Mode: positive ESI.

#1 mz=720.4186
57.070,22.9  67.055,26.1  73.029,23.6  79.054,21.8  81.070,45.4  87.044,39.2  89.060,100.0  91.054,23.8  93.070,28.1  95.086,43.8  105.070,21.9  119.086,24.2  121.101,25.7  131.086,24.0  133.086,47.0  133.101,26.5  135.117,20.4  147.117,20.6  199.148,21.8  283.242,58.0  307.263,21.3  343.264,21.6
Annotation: Low-mass fragments fit 147.117 C11H15+, 135.117 C10H15+, 131.086 C10H11+, 121.101 C9H13+, 119.086 C9H11+, 105.070 C8H9+, 95.086 C7H11+, 93.070 C7H9+, 91.054 C7H7+, 89.060 C4H9O2+, 87.044 C4H7O2+, 81.070 C6H9+, 79.054 C6H7+, 73.029 C3H5O2+, 67.055 C5H7+, 57.070 C4H9+. Possible markers: 91.054 (benzyl or tropylium), 89.060 (polyethylene glycol unit). Ranked ion formulas (unconfirmed): C35H62NO14+ 0.12. Retention time: 7.2 min.

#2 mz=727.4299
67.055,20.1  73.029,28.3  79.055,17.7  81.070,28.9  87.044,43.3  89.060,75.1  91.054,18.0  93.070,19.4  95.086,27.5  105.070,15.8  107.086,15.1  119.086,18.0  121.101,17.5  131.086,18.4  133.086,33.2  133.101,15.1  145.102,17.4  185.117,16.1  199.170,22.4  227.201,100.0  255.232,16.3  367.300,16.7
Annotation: Low-mass fragments fit 145.102 C11H13+, 131.086 C10H11+, 121.101 C9H13+, 119.086 C9H11+, 107.086 C8H11+, 105.070 C8H9+, 95.086 C7H11+, 93.070 C7H9+, 91.054 C7H7+, 89.060 C4H9O2+, 87.044 C4H7O2+, 81.070 C6H9+, 79.055 C6H7+, 73.029 C3H5O2+, 67.055 C5H7+. Possible markers: 91.054 (benzyl or tropylium), 89.060 (polyethylene glycol unit). Retention time: 7.2 min.

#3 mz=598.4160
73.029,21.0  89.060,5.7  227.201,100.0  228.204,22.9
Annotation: Tentatively CCCCCCCCCCCC(=O)OCCOCCOCCOCCOCCOCCOCCOCCC(=O)O or a related isomer (C29H56O11, [M+NH4]+). Confidence 0.54. Retention time: 7.3 min.
Chance of each structure for C29H56O11 [M+NH4]+: CCCCCCCCCCCC(=O)OCCOCCOCCOCCOCCOCCOCCOCCC(=O)O: 0.54; CCCCCCCCCCCC(=O)OCCOCCOCCOCCOCCOCCOCCOCC(=O)OC: 0.11; something else: 0.35
Peaks: 73.029: C3H5O2+; 89.060: C4H9O2+; 227.201: C14H27O2+

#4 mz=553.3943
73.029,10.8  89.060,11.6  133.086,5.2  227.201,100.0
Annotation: Best ion formula, uncertain: C28H57O10+. Confidence 0.80. Retention time: 7.3 min.
Peaks: 73.029: C3H5O2+; 89.060: C4H9O2+; 227.201: C14H27O2+

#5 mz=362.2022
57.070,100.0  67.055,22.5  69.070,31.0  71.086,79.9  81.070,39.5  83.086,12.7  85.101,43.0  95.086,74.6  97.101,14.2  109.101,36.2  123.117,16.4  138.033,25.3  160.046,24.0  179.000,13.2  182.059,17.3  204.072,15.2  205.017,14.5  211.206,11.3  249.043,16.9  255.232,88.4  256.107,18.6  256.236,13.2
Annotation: Low-mass fragments fit 123.117 C9H15+, 109.101 C8H13+, 97.101 C7H13+, 95.086 C7H11+, 85.101 C6H13+, 83.086 C6H11+, 81.070 C6H9+, 71.086 C5H11+, 69.070 C5H9+, 67.055 C5H7+, 57.070 C4H9+. Retention time: 7.4 min.

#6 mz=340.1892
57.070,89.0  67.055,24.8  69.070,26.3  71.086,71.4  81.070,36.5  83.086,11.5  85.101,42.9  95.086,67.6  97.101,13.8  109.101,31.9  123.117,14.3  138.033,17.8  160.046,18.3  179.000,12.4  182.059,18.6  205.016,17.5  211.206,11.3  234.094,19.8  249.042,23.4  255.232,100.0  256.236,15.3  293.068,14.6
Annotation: Low-mass fragments fit 123.117 C9H15+, 109.101 C8H13+, 97.101 C7H13+, 95.086 C7H11+, 85.101 C6H13+, 83.086 C6H11+, 81.070 C6H9+, 71.086 C5H11+, 69.070 C5H9+, 67.055 C5H7+, 57.070 C4H9+. Retention time: 7.5 min.

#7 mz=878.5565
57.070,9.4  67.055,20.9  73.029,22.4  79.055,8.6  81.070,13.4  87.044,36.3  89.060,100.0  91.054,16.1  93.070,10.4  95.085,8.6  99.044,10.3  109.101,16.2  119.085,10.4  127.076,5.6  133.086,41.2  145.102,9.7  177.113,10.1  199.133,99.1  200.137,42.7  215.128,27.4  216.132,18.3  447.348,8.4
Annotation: Low-mass fragments fit 145.102 C11H13+, 127.076 C7H11O2+, 119.085 C9H11+, 109.101 C8H13+, 99.044 C5H7O2+, 95.085 C7H11+, 93.070 C7H9+, 91.054 C7H7+, 89.060 C4H9O2+, 87.044 C4H7O2+, 81.070 C6H9+, 79.055 C6H7+, 73.029 C3H5O2+, 67.055 C5H7+, 57.070 C4H9+. Possible markers: 91.054 (benzyl or tropylium), 89.060 (polyethylene glycol unit). Retention time: 7.5 min.

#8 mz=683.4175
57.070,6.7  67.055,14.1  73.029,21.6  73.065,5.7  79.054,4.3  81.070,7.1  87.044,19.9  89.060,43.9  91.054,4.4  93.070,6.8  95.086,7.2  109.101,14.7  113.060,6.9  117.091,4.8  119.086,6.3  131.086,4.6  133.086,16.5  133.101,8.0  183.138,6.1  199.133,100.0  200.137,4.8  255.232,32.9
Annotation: Low-mass fragments fit 119.086 C9H11+, 109.101 C8H13+, 95.086 C7H11+, 93.070 C7H9+, 89.060 C4H9O2+, 87.044 C4H7O2+, 81.070 C6H9+, 73.065 C4H9O+, 73.029 C3H5O2+, 67.055 C5H7+, 57.070 C4H9+. Possible markers: 89.060 (polyethylene glycol unit). Ranked ion formulas (unconfirmed): C40H59O9+ 0.11. Retention time: 7.5 min.

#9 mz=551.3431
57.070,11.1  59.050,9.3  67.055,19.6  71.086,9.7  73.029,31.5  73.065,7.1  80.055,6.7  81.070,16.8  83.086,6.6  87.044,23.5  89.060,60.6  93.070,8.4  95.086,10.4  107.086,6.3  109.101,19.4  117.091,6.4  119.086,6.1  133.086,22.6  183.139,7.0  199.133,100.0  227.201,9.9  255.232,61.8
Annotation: Ranked ion formulas (unconfirmed): C27H51O11+ 0.75. If right, neutral C27H50O11, [M+H]+. Assuming C27H51O11+: main product ions: 255.232 C16H31O2+, 227.201 C14H27O2+, 199.133 C11H19O3+, 183.139 C11H19O2+, 119.086 C9H11+, 117.091 C6H13O2+, 109.101 C8H13+, 107.086 C8H11+, 95.086 C7H11+, 93.070 C7H9+, 89.060 C4H9O2+, 87.044 C4H7O2+, 83.086 C6H11+, 81.070 C6H9+, 73.065 C4H9O+, 73.029 C3H5O2+, 71.086 C5H11+, 67.055 C5H7+, 59.050 C3H7O+, 57.070 C4H9+. Retention time: 7.6 min.

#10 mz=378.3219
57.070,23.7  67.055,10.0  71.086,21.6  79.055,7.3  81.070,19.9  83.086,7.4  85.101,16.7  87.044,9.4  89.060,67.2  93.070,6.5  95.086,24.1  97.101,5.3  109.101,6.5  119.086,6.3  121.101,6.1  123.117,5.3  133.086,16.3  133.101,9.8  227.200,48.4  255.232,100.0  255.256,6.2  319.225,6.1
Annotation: Ion C20H44NO5+, likely [M+NH4]+ of C20H40O5; structure open. Confidence 0.94. Retention time: 7.6 min.
Chance of each structure for C20H40O5 [M+NH4]+: 2-[2-(2-hydroxyethoxy)ethoxy]ethyl tetradecanoate, CCCCCCCCCCCCCC(=O)OCCOCCOCCO: 0.49; something else: 0.51
Peaks: 57.070: C4H9+; 67.055: C5H7+; 71.086: C5H11+; 79.055: C6H7+; 81.070: C6H9+; 83.086: C6H11+; 85.101: C6H13+; 87.044: C4H7O2+; 93.070: C7H9+; 95.086: C7H11+; 97.101: C7H13+; 109.101: C8H13+; 119.086: C9H11+; 121.101: C9H13+; 123.117: C9H15+

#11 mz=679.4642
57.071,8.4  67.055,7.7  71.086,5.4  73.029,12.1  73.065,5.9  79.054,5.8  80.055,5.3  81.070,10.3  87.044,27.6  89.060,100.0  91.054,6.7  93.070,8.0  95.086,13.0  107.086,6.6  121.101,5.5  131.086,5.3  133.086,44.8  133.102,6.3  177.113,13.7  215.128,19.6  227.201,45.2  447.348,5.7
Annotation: Best ion formula, uncertain: C35H67O12+. This ion alone may not settle the call. Confidence 0.66. Retention time: 7.6 min.
Peaks: 57.071: C4H9+; 67.055: C5H7+; 71.086: C5H11+; 73.029: C3H5O2+; 73.065: C4H9O+; 79.054: C6H7+; 81.070: C6H9+; 87.044: C4H7O2+; 89.060: C4H9O2+; 91.054: C7H7+; 93.070: C7H9+; 95.086: C7H11+; 107.086: C8H11+; 121.101: C9H13+; 131.086: C10H11+; 215.128: C11H19O4+; 227.201: C14H27O2+

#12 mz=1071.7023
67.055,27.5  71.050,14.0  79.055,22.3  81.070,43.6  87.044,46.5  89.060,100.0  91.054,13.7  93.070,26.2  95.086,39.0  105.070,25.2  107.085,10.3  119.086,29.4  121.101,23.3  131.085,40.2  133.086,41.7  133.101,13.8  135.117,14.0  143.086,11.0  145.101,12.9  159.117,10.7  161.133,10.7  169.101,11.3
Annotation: Ion C52H104NaO20+, likely [M+Na]+ of C52H104O20; structure open. This ion alone may not settle the call. Confidence 0.77. Retention time: 7.9 min.
Peaks: 67.055: C5H7+; 71.050: C4H7O+; 79.055: C6H7+; 81.070: C6H9+; 87.044: C4H7O2+; 89.060: C4H9O2+; 91.054: C7H7+; 93.070: C7H9+; 95.086: C7H11+; 105.070: C8H9+; 107.085: C8H11+; 119.086: C9H11+; 121.101: C9H13+; 131.085: C10H11+; 135.117: C10H15+; 143.086: C11H11+; 145.101: C11H13+; 159.117: C12H15+; 161.133: C12H17+; 169.101: C13H13+

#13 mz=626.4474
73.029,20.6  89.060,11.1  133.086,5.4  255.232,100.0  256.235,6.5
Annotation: Best ion formula, uncertain: C31H64NO11+. Confidence 0.50. Retention time: 8.0 min.
Chance of each structure for C31H60O11 [M+NH4]+: CCCCCCCCCCCCCC(=O)OCCOCCOCCOCCOCCOCCOCCOCCC(=O)O (in silico): 0.09; CCCCCCCCCCCCCC(=O)OCCOCCOCCOCCOCCOCCOCCOCC(=O)OC (in silico): 0.03; something else: 0.88
Peaks: 73.029: C3H5O2+; 89.060: C4H9O2+; 255.232: C16H31O2+

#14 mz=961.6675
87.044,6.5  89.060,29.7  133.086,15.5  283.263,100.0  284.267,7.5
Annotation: Best ion formula, uncertain: C48H97O18+. This ion alone may not settle the call. Confidence 0.88. Retention time: 8.0 min.
Peaks: 87.044: C4H7O2+; 89.060: C4H9O2+; 283.263: C18H35O2+

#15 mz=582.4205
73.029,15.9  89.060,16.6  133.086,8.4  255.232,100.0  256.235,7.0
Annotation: Low-mass fragments fit 89.060 C4H9O2+, 73.029 C3H5O2+. Possible markers: 89.060 (polyethylene glycol unit). Ranked ion formulas (unconfirmed): C29H60NO10+ 0.41. Retention time: 8.0 min.

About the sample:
MS platform: Q Exactive
Study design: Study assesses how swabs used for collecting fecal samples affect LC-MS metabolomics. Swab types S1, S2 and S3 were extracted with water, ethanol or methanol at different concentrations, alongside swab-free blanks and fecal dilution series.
Run type: blank
Method: C18 RP-UHPLC Q Exactive positive
Dataset: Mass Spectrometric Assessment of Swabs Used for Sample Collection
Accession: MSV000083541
